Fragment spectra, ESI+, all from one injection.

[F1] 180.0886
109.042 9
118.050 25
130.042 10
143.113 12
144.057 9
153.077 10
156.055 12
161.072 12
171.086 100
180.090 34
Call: Fragments with one fitting formula: 153.077 C6H9N4O+, 118.050 C4H8NO3+. RT 0.9 min.

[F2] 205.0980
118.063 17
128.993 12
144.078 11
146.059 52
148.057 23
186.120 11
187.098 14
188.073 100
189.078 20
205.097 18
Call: Composition C11H13N2O2+; not identified further. This scan alone may not settle the call. RT 0.8 min.

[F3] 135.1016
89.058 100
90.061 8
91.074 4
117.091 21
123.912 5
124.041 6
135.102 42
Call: Composition C6H15O3+; not identified further. This scan alone may not settle the call. Some main peaks are unassigned, so the spectrum may be mixed. RT 0.7 min.

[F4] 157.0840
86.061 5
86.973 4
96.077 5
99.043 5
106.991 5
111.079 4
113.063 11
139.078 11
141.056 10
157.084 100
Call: Ion formula probably C6H14NaO3+. Another ion of the same compound would help confirm this. RT 0.7 min.

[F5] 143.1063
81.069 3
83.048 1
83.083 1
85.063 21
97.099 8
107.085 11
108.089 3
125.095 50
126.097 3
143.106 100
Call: Composition C8H15O2+; not identified further. This scan alone may not settle the call. RT 0.8 min.

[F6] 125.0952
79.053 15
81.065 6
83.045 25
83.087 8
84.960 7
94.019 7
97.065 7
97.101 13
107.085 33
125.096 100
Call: Mass differences fit H2O to 107.085, CO to 97.101, C2H6O to 79.053. Fragments with one fitting formula: 97.101 C7H13+, 97.065 C6H9O+. RT 0.9 min.

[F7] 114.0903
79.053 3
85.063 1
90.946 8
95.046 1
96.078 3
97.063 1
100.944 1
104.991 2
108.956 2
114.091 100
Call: Composition C6H12NO+; not identified further. RT 0.9 min.

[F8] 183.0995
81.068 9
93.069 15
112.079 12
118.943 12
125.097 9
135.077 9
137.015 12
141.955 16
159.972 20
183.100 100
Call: Reads as inorganic or metal-containing ion. This scan alone may not settle the call. Estimated probability 0.76. RT 0.7 min.
